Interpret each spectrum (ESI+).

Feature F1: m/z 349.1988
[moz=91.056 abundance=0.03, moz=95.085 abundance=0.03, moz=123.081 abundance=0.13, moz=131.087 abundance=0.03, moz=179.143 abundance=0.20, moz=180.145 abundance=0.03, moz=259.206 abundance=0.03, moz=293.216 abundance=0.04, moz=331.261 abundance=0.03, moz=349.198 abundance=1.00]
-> Best ion formula, uncertain: C18H30NaO5+. This spectrum alone may not be enough to confirm it. Estimated probability 0.62. Retention time: 6.4 min.
Fragment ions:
  349.198 precursor
  179.143 C12H19O+
  123.081 C8H11O+
  95.085 C7H11+

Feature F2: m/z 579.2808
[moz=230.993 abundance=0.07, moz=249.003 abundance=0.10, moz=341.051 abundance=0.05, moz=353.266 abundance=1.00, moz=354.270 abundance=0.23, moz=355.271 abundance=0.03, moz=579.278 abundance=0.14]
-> Likely the lipid SQMG 16:0 (C25H48O11S, [M+Na]+). Estimated probability 0.75. Retention time: 7.1 min.
Fragment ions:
  579.278 precursor
  353.266 C19H38NaO4+
  341.051 C9H18NaO10S+

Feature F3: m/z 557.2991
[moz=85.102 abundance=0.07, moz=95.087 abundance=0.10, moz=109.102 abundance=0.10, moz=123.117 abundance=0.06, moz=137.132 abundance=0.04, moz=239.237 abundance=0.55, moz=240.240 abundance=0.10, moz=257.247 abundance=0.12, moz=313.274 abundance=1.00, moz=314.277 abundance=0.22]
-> Tentatively the lipid SQMG 16:0 (C25H48O11S, [M+H]+). Estimated probability 0.66. Retention time: 7.2 min.
Fragment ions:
  313.274 C19H37O3+
  239.237 C16H31O+
  137.132 C10H17+
  123.117 C9H15+
  109.102 C8H13+
  95.087 C7H11+
  85.102 C6H13+

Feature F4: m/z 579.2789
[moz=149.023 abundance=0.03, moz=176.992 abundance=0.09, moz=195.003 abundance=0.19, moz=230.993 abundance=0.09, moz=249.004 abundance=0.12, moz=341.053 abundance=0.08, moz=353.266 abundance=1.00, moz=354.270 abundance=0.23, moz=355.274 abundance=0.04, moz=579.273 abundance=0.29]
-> Likely the lipid SQMG 16:0 (C25H48O11S, [M+Na]+). Estimated probability 0.73. Retention time: 7.1 min.
Fragment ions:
  353.266 C19H38NaO4+
  341.053 C9H18NaO10S+

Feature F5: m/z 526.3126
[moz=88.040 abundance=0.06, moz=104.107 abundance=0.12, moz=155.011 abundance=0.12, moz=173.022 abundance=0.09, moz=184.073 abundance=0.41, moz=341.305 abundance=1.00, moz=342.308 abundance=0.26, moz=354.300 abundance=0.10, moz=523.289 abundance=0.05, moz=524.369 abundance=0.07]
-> Tentatively the lipid LPS 18:0 (C24H48NO9P, [M+H]+). Estimated probability 0.57. Retention time: 7.3 min.
Fragment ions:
  341.305 C21H41O3+
  184.073 C5H15NO4P+
  173.022 C3H10O6P+
  155.011 C3H8O5P+
  104.107 C5H14NO+
  88.040 C3H6NO2+

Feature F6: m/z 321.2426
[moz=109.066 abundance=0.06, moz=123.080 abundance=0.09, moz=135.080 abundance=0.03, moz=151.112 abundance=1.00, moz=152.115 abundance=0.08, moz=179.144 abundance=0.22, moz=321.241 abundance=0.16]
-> Ion C20H33O3+, likely [M+H]+ of C20H32O3; structure open. Estimated probability 0.87. Retention time: 6.8 min.
Possible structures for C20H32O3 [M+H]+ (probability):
  11-(3,4-dimethyl-5-propylfuran-2-yl)undec-10-enoic acid, CCCc1oc(C=CCCCCCCCCC(=O)O)c(C)c1C, p=0.59
  something else, p=0.41
Fragment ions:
  321.241 precursor
  179.144 C12H19O+
  151.112 C10H15O+
  123.080 C8H11O+
  109.066 C7H9O+

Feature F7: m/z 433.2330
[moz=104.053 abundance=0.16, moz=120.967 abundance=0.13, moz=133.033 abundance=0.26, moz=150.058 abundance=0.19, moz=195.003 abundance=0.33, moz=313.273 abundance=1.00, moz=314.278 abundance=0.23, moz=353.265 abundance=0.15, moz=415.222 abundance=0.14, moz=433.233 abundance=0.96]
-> Composition C19H39NaO7P+; not identified further. Retention time: 7.5 min.

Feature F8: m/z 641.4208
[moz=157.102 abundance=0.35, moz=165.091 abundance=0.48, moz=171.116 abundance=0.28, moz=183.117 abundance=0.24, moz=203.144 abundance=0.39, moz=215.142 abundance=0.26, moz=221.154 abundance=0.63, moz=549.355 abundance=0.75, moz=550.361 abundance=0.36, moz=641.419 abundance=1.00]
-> Ion C42H57O5+, likely [M+H]+ of C42H56O5; structure open. This scan alone may not settle the call. Estimated probability 0.70. Retention time: 6.7 min.
Possible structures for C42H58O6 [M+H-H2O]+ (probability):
  Fucoxanthin, CC(=O)OC1CC(C)(C)C(=C=CC(C)=CC=CC(C)=CC=CC=C(C)C=CC=C(C)C(=O)CC23OC2(C)CC(O)CC3(C)C)C(C)(O)C1, p=0.18
  something else, p=0.82
Fragment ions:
  641.419 precursor
  221.154 C14H21O2+
  203.144 C14H19O+
  183.117 C14H15+
  171.116 C13H15+
  165.091 C10H13O2+
  157.102 C12H13+

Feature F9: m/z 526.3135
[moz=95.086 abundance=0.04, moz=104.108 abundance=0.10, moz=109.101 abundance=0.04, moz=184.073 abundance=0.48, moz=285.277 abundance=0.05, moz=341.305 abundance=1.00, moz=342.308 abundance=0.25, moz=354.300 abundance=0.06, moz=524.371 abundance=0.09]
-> Tentatively the lipid LPS 18:0 (C24H48NO9P, [M+H]+). Estimated probability 0.57. Retention time: 7.2 min.
Fragment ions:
  354.300 C21H40NO3+
  341.305 C21H41O3+
  184.073 C5H15NO4P+
  104.108 C5H14NO+

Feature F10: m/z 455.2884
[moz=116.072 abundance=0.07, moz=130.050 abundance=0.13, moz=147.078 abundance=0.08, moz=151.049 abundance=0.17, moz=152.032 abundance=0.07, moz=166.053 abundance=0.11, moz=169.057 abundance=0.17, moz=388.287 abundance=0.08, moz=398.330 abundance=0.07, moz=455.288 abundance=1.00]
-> Tentatively the lipid FA 20:4 amide of glutamine (C25H40N2O4, [M+Na]+). Another ion of the same compound would help confirm this. Estimated probability 0.67. Retention time: 6.8 min.
Fragment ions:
  455.288 precursor
  166.053 C11H6N2+•
  152.032 C5H7NNaO3+
  151.049 C5H8N2NaO2+
  147.078 C8H12NaO+
  130.050 C5H8NO3+
  116.072 C5H10NO2+

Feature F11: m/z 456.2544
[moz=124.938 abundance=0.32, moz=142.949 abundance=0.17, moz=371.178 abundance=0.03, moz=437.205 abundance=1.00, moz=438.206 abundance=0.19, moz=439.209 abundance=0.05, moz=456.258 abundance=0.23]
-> Composition C25H39NNaO3S+; not identified further. Another ion of the same compound would help confirm this. Some main peaks are unassigned, so the spectrum may be mixed. Retention time: 7.5 min.

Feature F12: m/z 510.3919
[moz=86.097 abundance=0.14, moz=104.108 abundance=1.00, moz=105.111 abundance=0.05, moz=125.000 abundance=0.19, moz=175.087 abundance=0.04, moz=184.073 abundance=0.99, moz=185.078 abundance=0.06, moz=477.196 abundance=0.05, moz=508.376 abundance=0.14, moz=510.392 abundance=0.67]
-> Likely the lipid LPC O-18:0 (C26H56NO6P, [M+H]+). Estimated probability 0.76. Retention time: 7.5 min.
Fragment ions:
  510.392 precursor
  184.073 C5H15NO4P+
  125.000 C2H6O4P+
  104.108 C5H14NO+
  86.097 C5H12N+

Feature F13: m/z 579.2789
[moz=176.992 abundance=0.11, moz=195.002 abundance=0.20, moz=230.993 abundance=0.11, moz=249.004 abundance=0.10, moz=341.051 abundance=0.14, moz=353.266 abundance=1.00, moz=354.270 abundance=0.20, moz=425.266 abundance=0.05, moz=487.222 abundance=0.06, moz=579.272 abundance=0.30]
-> Likely the lipid SQMG 16:0 (C25H48O11S, [M+Na]+). Estimated probability 0.72. Retention time: 7.1 min.
Fragment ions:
  487.222 C20H39O11S+ loss of C5H9Na
  353.266 C19H38NaO4+
  341.051 C9H18NaO10S+

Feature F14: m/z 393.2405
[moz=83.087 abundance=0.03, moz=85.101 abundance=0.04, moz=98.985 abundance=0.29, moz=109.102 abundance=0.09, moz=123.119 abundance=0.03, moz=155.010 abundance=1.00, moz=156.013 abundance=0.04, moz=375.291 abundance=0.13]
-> Composition C19H38O6P+; not identified further. Likely class: Glycerophospholipids. Estimated probability 0.99. Retention time: 7.4 min.
Fragment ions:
  155.010 C3H8O5P+
  109.102 C8H13+
  98.985 H4O4P+

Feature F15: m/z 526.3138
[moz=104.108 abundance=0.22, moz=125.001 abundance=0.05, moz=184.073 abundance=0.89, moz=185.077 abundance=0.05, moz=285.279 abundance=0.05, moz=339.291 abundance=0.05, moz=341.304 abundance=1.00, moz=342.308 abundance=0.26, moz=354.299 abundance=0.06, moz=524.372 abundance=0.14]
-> Composition C24H49NO9P+; not identified further. Retention time: 7.2 min.

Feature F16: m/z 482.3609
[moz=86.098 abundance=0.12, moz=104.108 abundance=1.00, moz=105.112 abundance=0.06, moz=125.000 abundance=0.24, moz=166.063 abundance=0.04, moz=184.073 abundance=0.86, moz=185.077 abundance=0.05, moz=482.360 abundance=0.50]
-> Likely the lipid LPC O-16:0 (C24H52NO6P, [M+H]+). Estimated probability 0.75. Retention time: 6.7 min.
Fragment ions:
  482.360 precursor
  184.073 C5H15NO4P+
  125.000 C2H6O4P+
  104.108 C5H14NO+

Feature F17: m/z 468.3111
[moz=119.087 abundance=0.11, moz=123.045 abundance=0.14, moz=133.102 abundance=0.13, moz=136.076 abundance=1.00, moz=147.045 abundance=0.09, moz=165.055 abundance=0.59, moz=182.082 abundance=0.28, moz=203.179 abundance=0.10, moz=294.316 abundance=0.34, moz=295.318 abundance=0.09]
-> Tentatively the lipid FA 20:4 amide of tyrosine (C29H41NO4, [M+H]+). Estimated probability 0.68. Retention time: 7.5 min.
Fragment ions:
  203.179 C15H23+
  182.082 C9H12NO3+
  165.055 C9H9O3+
  147.045 C9H7O2+
  136.076 C8H10NO+
  133.102 C10H13+
  123.045 C7H7O2+

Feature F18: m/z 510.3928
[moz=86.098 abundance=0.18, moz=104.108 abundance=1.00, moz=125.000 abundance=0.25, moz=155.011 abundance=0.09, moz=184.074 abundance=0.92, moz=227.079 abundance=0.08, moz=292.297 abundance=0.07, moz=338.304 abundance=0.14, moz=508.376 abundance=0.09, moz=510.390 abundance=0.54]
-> Likely the lipid LPC O-18:0 (C26H56NO6P, [M+H]+). Estimated probability 0.75. Retention time: 7.6 min.
Fragment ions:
  510.390 precursor
  184.074 C5H15NO4P+
  155.011 C3H8O5P+
  125.000 C2H6O4P+
  104.108 C5H14NO+
  86.098 C5H12N+

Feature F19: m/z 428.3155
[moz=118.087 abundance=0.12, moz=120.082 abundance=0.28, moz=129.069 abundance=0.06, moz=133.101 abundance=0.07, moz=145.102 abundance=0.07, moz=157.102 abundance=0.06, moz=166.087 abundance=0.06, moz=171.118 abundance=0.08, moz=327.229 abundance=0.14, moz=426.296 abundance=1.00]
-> Composition C27H42NO3+; not identified further. This scan alone may not settle the call. Retention time: 7.9 min.

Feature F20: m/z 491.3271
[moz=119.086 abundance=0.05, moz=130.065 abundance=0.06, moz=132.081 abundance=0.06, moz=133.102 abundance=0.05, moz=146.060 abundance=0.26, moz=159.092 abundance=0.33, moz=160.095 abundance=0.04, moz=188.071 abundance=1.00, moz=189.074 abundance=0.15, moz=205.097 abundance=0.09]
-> Tentatively the lipid FA 20:4 amide of tryptophan (C31H42N2O3, [M+H]+). Estimated probability 0.57. Retention time: 7.9 min.
Fragment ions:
  205.097 C11H13N2O2+
  188.071 C11H10NO2+
  159.092 C10H11N2+
  146.060 C9H8NO+
  133.102 C10H13+
  132.081 C9H10N+
  130.065 C9H8N+
  119.086 C9H11+

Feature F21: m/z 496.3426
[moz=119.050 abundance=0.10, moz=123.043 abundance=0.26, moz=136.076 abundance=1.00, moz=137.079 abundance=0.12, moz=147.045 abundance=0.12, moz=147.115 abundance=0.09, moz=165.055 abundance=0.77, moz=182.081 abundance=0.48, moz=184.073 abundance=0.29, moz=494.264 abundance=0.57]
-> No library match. No formula scored well. Small ions: 136.076 C8H10NO+. Commonly read as 136.076 (tyrosine immonium), though other structures fit. Retention time: 7.8 min.

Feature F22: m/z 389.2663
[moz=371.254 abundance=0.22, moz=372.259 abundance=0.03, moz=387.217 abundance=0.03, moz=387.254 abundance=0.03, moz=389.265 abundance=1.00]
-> Composition C22H38NaO4+; not identified further. This scan alone may not settle the call. Retention time: 6.4 min.

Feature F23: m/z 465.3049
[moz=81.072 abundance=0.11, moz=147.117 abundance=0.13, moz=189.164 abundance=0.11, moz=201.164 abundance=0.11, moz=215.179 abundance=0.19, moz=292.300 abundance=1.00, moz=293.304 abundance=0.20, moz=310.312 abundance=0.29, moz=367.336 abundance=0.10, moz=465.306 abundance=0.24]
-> Best ion formula, uncertain: C27H45O4S+. This scan alone may not settle the call. Retention time: 7.0 min.

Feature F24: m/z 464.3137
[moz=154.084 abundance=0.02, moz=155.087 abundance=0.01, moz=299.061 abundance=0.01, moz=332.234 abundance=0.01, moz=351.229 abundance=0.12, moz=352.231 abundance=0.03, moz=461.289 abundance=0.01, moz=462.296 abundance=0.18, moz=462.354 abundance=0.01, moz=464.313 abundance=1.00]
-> Best ion formula, uncertain: C28H43NNaO3+. Another ion of the same compound would help confirm this. Retention time: 8.0 min.

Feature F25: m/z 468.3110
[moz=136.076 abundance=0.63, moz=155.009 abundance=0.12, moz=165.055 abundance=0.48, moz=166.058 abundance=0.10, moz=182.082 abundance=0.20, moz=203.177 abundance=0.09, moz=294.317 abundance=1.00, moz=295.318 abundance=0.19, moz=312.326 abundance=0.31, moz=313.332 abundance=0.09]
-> Tentatively the lipid FA 20:4 amide of tyrosine (C29H41NO4, [M+H]+). Retention time: 7.4 min.

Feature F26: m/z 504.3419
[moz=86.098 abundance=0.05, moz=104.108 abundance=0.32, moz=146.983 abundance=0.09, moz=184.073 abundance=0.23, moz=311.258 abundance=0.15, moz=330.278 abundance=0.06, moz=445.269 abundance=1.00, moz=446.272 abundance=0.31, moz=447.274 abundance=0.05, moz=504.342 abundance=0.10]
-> Tentatively the lipid LPC O-16:0 (C24H52NO6P, [M+Na]+). Estimated probability 0.60. Retention time: 6.7 min.
Fragment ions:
  504.342 precursor
  445.269 C21H43NaO6P+ loss of C3H9N
  311.258 C19H35O3+
  146.983 C2H5NaO4P+
  104.108 C5H14NO+

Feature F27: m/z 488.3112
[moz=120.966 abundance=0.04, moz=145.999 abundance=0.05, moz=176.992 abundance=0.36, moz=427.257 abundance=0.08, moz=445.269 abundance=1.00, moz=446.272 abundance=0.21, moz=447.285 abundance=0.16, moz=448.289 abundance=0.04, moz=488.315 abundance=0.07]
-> Likely the lipid LPE O-18:1 (C23H48NO6P, [M+Na]+). Estimated probability 0.71. Retention time: 7.3 min.
Fragment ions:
  488.315 precursor
  447.285 C21H45NaO6P+ loss of C2H3N
  445.269 C21H43NaO6P+ loss of C2H5N
  176.992 C3H7NaO5P+
  145.999 C2H6NNaO3P+

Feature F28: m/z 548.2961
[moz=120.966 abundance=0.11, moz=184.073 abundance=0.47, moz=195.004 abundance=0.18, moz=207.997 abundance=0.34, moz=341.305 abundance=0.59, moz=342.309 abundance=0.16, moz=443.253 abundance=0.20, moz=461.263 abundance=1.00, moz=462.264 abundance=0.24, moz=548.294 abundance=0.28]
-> Composition C24H48NNaO9P+; not identified further. Likely class: Glycerophospholipids. Estimated probability 1.00. Retention time: 7.4 min.
Fragment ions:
  548.294 precursor
  443.253 C21H41NaO6P+
  341.305 C21H41O3+
  195.004 C3H9NaO6P+

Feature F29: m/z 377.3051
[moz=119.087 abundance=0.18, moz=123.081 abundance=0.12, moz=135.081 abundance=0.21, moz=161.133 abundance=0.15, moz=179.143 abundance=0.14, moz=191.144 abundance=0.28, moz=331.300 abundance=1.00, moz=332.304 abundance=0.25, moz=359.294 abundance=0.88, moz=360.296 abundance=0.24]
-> Ion C24H41O3+, likely [M+H]+ of C24H40O3; structure open. Estimated probability 0.71. Retention time: 7.0 min.
Possible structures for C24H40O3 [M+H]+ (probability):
  CCCCCc1oc(C=CCCCCCCCCCCC(=O)O)c(C)c1C (in silico), p=0.12
  something else, p=0.88
Fragment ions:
  331.300 C23H39O+ loss of CH2O2
  191.144 C13H19O+
  179.143 C12H19O+
  161.133 C12H17+
  135.081 C9H11O+
  123.081 C8H11O+

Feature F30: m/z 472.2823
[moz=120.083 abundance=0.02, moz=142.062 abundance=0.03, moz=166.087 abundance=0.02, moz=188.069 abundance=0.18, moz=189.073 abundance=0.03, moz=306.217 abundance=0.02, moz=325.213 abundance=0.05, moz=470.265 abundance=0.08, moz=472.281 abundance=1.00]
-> Tentatively the lipid FA 20:5 amide of phenylalanine (C29H39NO3, [M+Na]+). Another ion of the same compound would help confirm this. Estimated probability 0.64. Retention time: 7.8 min.
Fragment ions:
  472.281 precursor
  188.069 C9H11NNaO2+
  166.087 C9H12NO2+
  142.062 C8H9NNa+

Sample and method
Sample origin: Kyphosus sandwicensis
Instrument: maXis
Preparation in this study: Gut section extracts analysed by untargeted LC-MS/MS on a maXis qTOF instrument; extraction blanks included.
Sample metadata: treatment: mixed Sargassum and Gracilaria diet; material: gut (foregut or midgut); setting: farmed
Study: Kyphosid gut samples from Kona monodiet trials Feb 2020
